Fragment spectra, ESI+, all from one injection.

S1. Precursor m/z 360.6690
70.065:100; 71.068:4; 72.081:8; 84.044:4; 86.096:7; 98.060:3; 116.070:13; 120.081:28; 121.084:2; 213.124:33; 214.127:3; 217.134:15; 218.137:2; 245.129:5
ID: Fragments with one fitting formula: 120.081 C8H10N+, 116.070 C5H10NO2+, 86.096 C5H12N+, 72.081 C4H10N+, 70.065 C4H8N+. Commonly read as 120.081 (phenylalanine immonium), 70.065 (proline immonium), though other structures fit. No confident formula. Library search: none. Retention 2.8 min.

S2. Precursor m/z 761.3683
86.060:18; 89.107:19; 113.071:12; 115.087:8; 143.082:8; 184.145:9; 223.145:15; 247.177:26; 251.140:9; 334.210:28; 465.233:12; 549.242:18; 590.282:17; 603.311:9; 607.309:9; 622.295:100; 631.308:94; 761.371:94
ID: Fragments with one fitting formula: 143.082 C6H11N2O2+, 115.087 C5H11N2O+, 113.071 C5H9N2O+, 89.107 C4H13N2+, 86.060 C4H8NO+. No confident formula. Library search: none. Retention 2.9 min.

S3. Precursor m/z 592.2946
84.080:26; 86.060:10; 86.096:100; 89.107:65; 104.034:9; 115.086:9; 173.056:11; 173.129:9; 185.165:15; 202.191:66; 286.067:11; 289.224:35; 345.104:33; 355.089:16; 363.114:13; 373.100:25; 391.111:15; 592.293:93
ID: Fragments with one fitting formula: 173.129 C8H17N2O2+, 173.056 C6H9N2O4+, 115.086 C5H11N2O+, 104.034 C3H6NO3+, 89.107 C4H13N2+, 86.096 C5H12N+, 86.060 C4H8NO+, 84.080 C5H10N+. Commonly read as 86.096 (leucine or isoleucine immonium), 84.080 (lysine or pipecolate immonium), though other structures fit. No confident formula. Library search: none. Retention 2.9 min.

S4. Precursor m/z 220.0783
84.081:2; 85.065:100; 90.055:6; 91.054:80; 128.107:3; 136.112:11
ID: Fragments with one fitting formula: 91.054 C7H7+, 90.055 C3H8NO2+. Commonly read as 91.054 (benzyl or tropylium), though other structures fit. No confident formula. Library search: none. Retention 2.8 min.

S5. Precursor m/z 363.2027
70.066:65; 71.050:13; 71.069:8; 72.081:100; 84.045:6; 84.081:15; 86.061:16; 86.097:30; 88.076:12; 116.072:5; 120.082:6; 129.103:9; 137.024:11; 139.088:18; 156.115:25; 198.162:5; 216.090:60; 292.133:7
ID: Fragments with one fitting formula: 120.082 C8H10N+, 88.076 C4H10NO+, 86.097 C5H12N+, 86.061 C4H8NO+, 84.081 C5H10N+, 84.045 C4H6NO+, 72.081 C4H10N+, 71.050 C4H7O+, 70.066 C4H8N+. Commonly read as 86.097 (leucine or isoleucine immonium), 70.066 (proline immonium), though other structures fit. Formula candidates: C18H27N4O4+ (81% of fragment height). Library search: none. Retention 2.8 min.

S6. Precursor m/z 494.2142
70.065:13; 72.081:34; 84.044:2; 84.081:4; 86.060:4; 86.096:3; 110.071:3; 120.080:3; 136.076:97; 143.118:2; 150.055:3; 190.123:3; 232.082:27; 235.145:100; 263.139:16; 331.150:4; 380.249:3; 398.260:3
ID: Fragments with one fitting formula: 136.076 C8H10NO+, 72.081 C4H10N+, 70.065 C4H8N+. Commonly read as 136.076 (tyrosine immonium), though other structures fit. Formula candidates: C23H32N3O9+ (92% of fragment height). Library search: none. Retention 2.8 min.

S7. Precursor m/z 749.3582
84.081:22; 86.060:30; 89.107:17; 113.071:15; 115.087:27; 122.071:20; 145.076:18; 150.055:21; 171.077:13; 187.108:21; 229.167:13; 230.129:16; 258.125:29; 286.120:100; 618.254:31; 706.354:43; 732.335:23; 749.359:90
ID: Losses from the precursor: HNCO to 706.354. Fragments with one fitting formula: 171.077 C7H11N2O3+, 145.076 C9H9N2+, 122.071 C6H8N3+, 115.087 C5H11N2O+, 113.071 C5H9N2O+, 89.107 C4H13N2+, 86.060 C4H8NO+, 84.081 C5H10N+. Commonly read as 84.081 (lysine or pipecolate immonium), though other structures fit. No confident formula. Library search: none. Retention 2.9 min.

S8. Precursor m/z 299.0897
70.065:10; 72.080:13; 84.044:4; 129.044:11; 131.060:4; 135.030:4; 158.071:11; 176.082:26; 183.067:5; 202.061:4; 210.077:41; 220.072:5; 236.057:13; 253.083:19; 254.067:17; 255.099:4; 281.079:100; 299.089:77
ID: Losses from the precursor: H2O to 281.079, CH3NO to 254.067, CH2O2 to 253.083. Formula candidates: C13H11N6O3+ (97% of fragment height). If right, neutral C13H10N6O3, [M+H]+. If C13H11N6O3+: assigned ions: 281.079 C13H9N6O2+, 255.099 C12H11N6O+, 254.067 C12H8N5O2+, 253.083 C12H9N6O+, 210.077 C11H8N5+, 202.061 C10H8N3O2+, 183.067 C10H7N4+, 158.071 C9H8N3+, 129.044 C8H5N2+, 84.044 C4H6NO+. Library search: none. Retention 2.9 min.

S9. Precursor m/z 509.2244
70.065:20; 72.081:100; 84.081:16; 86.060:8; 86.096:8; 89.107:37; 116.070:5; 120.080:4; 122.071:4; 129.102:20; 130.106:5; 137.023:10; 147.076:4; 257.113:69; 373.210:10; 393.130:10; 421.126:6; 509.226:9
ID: Fragments with one fitting formula: 89.107 C4H13N2+, 86.096 C5H12N+, 86.060 C4H8NO+, 84.081 C5H10N+, 72.081 C4H10N+, 70.065 C4H8N+. Commonly read as 84.081 (lysine or pipecolate immonium), 70.065 (proline immonium), though other structures fit. No confident formula. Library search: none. Retention 2.9 min.

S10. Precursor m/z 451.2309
70.065:48 "C4H8N+"; 72.081:100 "C4H10N+"; 84.081:27 "C5H10N+"; 86.096:18 "C5H12N+"; 89.107:26 "C4H13N2+"; 110.071:37 "C5H8N3+"; 122.024:22 "C6H4NO2+"; 127.087:15 "C6H11N2O+"; 137.024:9 "C7H5O3+"; 154.050:26 "C7H8NO3+"; 166.054:9; 170.093:62 "C7H12N3O2+"; 182.045:8; 199.108:58 "C9H15N2O3+"; 202.051:8 "C11H8NO3+"; 208.098:14 "C11H14NO3+"; 234.077:8; 451.228:11 "C20H31N6O6+ precursor"
ID: Tentative composition C20H31N6O6+. Another ion of the same compound would help confirm this. Confidence 0.57. Retention 2.8 min.

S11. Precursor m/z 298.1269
60.044:8 "C2H6NO+"; 68.049:8 "C4H6N+"; 70.065:39 "C4H8N+"; 72.081:62 "C4H10N+"; 86.060:44 "C4H8NO+"; 86.096:14 "C5H12N+"; 89.059:39 "C4H9O2+"; 110.071:15; 114.055:19 "C5H8NO2+"; 131.081:22; 133.086:29; 138.066:9; 139.071:8; 150.055:16 "C8H8NO2+"; 160.055:11; 194.079:100 "C8H13NNaO3+"; 275.120:8; 298.128:55 "C12H21NNaO6+ precursor"
ID: Ion C12H21NNaO6+, likely [M+Na]+ of C12H21NO6; structure open. Another ion of the same compound would help confirm this. Confidence 0.82. Retention 2.9 min.

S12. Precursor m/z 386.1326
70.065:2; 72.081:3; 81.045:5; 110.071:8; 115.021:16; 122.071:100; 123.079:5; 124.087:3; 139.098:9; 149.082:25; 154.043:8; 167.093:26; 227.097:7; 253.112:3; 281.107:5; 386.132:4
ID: Fragments with one fitting formula: 167.093 C7H11N4O+, 149.082 C7H9N4+, 139.098 C6H11N4+, 122.071 C6H8N3+, 110.071 C5H8N3+. No confident formula. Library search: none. Retention 2.9 min.

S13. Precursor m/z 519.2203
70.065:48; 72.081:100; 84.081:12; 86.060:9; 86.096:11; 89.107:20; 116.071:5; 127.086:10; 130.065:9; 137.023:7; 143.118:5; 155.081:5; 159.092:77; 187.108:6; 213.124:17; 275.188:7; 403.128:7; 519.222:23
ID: Fragments with one fitting formula: 159.092 C10H11N2+, 143.118 C7H15N2O+, 130.065 C9H8N+, 127.086 C6H11N2O+, 116.071 C5H10NO2+, 89.107 C4H13N2+, 86.096 C5H12N+, 86.060 C4H8NO+, 84.081 C5H10N+, 72.081 C4H10N+, 70.065 C4H8N+. Commonly read as 159.092 (tryptophan immonium), 70.065 (proline immonium), though other structures fit. Formula candidates: C22H35N2O12+ (96% of fragment height). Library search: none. Retention 2.8 min.

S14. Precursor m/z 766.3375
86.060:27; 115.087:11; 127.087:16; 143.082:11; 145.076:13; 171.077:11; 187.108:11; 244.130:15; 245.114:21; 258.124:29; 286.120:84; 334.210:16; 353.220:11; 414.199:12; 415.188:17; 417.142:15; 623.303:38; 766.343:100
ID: Fragments with one fitting formula: 171.077 C7H11N2O3+, 145.076 C9H9N2+, 127.087 C6H11N2O+, 115.087 C5H11N2O+, 86.060 C4H8NO+. No confident formula. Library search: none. Retention 2.9 min.

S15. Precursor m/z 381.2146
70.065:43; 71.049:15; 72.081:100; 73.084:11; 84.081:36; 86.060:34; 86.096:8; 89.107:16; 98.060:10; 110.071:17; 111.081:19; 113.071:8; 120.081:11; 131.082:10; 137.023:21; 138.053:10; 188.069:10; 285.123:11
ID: Fragments with one fitting formula: 131.082 C5H11N2O2+, 120.081 C8H10N+, 113.071 C5H9N2O+, 111.081 C7H11O+, 110.071 C5H8N3+, 98.060 C5H8NO+, 89.107 C4H13N2+, 86.096 C5H12N+, 86.060 C4H8NO+, 84.081 C5H10N+, 72.081 C4H10N+, 71.049 C4H7O+, 70.065 C4H8N+. Commonly read as 110.071 (histidine immonium), 84.081 (lysine or pipecolate immonium), 70.065 (proline immonium), though other structures fit. Formula candidates: C18H29N4O5+ (96% of fragment height). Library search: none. Retention 2.8 min.

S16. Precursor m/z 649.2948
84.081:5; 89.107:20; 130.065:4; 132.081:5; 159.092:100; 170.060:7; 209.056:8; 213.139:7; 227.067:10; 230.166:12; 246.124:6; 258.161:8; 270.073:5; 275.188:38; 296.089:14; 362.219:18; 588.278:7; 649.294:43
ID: Fragments with one fitting formula: 159.092 C10H11N2+, 89.107 C4H13N2+. Commonly read as 159.092 (tryptophan immonium), though other structures fit. Formula candidates: C30H46N2NaO12+ (100% of fragment height). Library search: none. Retention 2.9 min.

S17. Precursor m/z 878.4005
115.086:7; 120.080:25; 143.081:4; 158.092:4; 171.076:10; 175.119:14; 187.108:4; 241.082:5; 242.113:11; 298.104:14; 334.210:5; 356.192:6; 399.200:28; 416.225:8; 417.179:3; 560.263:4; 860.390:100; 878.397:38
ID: Losses from the precursor: H2O to 860.390. Fragments with one fitting formula: 171.076 C7H11N2O3+, 120.080 C8H10N+, 115.086 C5H11N2O+. Commonly read as 120.080 (phenylalanine immonium), though other structures fit. No confident formula. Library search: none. Retention 2.9 min.

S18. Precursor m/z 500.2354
70.065:25 "C4H8N+"; 72.080:100 "C4H10N+"; 74.060:9 "C3H8NO+"; 84.044:18 "C4H6NO+"; 86.096:9 "C5H12N+"; 102.055:9 "C4H8NO2+"; 116.070:28 "C5H10NO2+"; 130.050:21 "C5H8NO3+"; 147.076:24 "C5H11N2O3+"; 185.056:8 "C7H9N2O4+"; 197.129:10 "C10H17N2O2+"; 240.098:15 "C10H14N3O4+"; 241.082:9 "C10H13N2O5+"; 258.109:18 "C10H16N3O5+"; 268.093:50 "C11H14N3O5+"; 286.104:19 "C11H16N3O6+"; 339.167:11 "C15H23N4O5+"; 367.162:19 "C16H23N4O6+"
ID: Tentative composition C21H34N5O9+. Confidence 0.69. Retention 2.8 min.

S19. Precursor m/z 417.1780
70.065:100 "C4H8N+"; 72.081:15 "C4H10N+"; 84.081:4; 86.060:3; 86.096:21 "C5H12N+"; 97.076:4 "C5H9N2+"; 125.071:44 "C6H9N2O+"; 130.065:5 "C9H8N+"; 132.080:3; 144.081:7 "C10H10N+"; 159.092:33 "C10H11N2+"; 170.060:5 "C11H8NO+"; 187.108:4; 201.123:4 "C9H17N2O3+"; 256.144:27 "C15H18N3O+"; 284.139:17 "C16H18N3O2+"; 303.097:20 "C15H15N2O5+"; 320.124:7 "C15H18N3O5+"
ID: [M+H]+ of C20H24N4O6; probably O=C(O)CC(NC(=O)C(Cc1c[nH]c2ccccc12)NC(=O)C1CCCN1)C(=O)O or a near isomer. Class: Peptidomimetics. Confidence 0.72. Retention 2.9 min.
Candidates for C20H24N4O6 [M+H]+, with the chance of each: O=C(O)CC(NC(=O)C(Cc1c[nH]c2ccccc12)NC(=O)C1CCCN1)C(=O)O (0.72) | other (0.28)

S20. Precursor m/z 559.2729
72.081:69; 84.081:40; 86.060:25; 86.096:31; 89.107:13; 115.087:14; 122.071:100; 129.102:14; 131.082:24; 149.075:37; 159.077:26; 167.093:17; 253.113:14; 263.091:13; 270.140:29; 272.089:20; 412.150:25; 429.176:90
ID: Fragments with one fitting formula: 159.077 C6H11N2O3+, 131.082 C5H11N2O2+, 129.102 C6H13N2O+, 122.071 C6H8N3+, 115.087 C5H11N2O+, 89.107 C4H13N2+, 86.096 C5H12N+, 86.060 C4H8NO+, 84.081 C5H10N+, 72.081 C4H10N+. Commonly read as 86.096 (leucine or isoleucine immonium), 84.081 (lysine or pipecolate immonium), though other structures fit. No confident formula. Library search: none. Retention 2.8 min.

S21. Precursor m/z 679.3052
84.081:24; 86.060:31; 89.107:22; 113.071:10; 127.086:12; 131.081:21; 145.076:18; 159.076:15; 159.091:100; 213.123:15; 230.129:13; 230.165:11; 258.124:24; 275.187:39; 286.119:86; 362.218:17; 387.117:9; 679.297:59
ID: Fragments with one fitting formula: 159.091 C10H11N2+, 159.076 C6H11N2O3+, 145.076 C9H9N2+, 131.081 C5H11N2O2+, 113.071 C5H9N2O+, 89.107 C4H13N2+, 86.060 C4H8NO+, 84.081 C5H10N+. Commonly read as 159.091 (tryptophan immonium), 84.081 (lysine or pipecolate immonium), though other structures fit. Formula candidates: C28H47N4O15+ (97% of fragment height). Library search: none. Retention 2.9 min.

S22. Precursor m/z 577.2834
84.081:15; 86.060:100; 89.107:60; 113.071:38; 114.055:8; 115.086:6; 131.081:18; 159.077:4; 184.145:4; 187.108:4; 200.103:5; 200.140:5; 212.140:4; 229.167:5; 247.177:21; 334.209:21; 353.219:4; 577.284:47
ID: Fragments with one fitting formula: 131.081 C5H11N2O2+, 115.086 C5H11N2O+, 114.055 C5H8NO2+, 113.071 C5H9N2O+, 89.107 C4H13N2+, 86.060 C4H8NO+, 84.081 C5H10N+. Commonly read as 84.081 (lysine or pipecolate immonium), though other structures fit. Formula candidates: C23H41N6O11+ (100% of fragment height). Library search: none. Retention 2.9 min.

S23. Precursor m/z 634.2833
84.081:27 "C5H10N+"; 86.060:45 "C4H8NO+"; 86.096:10 "C5H12N+"; 89.107:13 "C4H13N2+"; 120.080:31 "C8H10N+"; 122.071:10 "C6H8N3+"; 127.086:11 "C6H11N2O+"; 129.102:10 "C6H13N2O+"; 131.081:8 "C5H11N2O2+"; 143.081:20 "C6H11N2O2+"; 150.054:8 "C8H8NO2+"; 159.091:13 "C10H11N2+"; 171.076:42 "C7H11N2O3+"; 242.114:33 "C10H16N3O4+"; 260.125:7 "C11H14N7O+"; 286.119:13 "C15H16N3O3+"; 331.161:100; 618.292:10
ID: Ion C28H40N7O10+, likely [M+H]+ of C28H39N7O10; structure open. This scan alone may not settle the call. Confidence 0.74. Retention 2.9 min.

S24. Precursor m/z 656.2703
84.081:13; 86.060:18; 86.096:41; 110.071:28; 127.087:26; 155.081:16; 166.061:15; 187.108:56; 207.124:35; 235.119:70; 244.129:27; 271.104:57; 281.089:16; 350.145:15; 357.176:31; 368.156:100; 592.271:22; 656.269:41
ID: Fragments with one fitting formula: 155.081 C7H11N2O2+, 127.087 C6H11N2O+, 110.071 C5H8N3+, 86.096 C5H12N+, 86.060 C4H8NO+, 84.081 C5H10N+. Commonly read as 110.071 (histidine immonium), 86.096 (leucine or isoleucine immonium), though other structures fit. No confident formula. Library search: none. Retention 2.8 min.

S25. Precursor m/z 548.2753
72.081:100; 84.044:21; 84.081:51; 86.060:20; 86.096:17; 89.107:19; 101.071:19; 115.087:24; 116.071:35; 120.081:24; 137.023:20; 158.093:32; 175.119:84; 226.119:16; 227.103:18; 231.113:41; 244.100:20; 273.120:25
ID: Fragments with one fitting formula: 158.093 C6H12N3O2+, 120.081 C8H10N+, 116.071 C5H10NO2+, 115.087 C5H11N2O+, 101.071 C4H9N2O+, 89.107 C4H13N2+, 86.096 C5H12N+, 86.060 C4H8NO+, 84.081 C5H10N+, 84.044 C4H6NO+, 72.081 C4H10N+. Commonly read as 120.081 (phenylalanine immonium), 86.096 (leucine or isoleucine immonium), 84.081 (lysine or pipecolate immonium), though other structures fit. No confident formula. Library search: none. Retention 2.9 min.

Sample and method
Organism: Burkholderia
Instrument: Orbitrap ID-X
Sample metadata: extract: XAD resin; method: Orbitrap ID-X LC-MS/MS
Data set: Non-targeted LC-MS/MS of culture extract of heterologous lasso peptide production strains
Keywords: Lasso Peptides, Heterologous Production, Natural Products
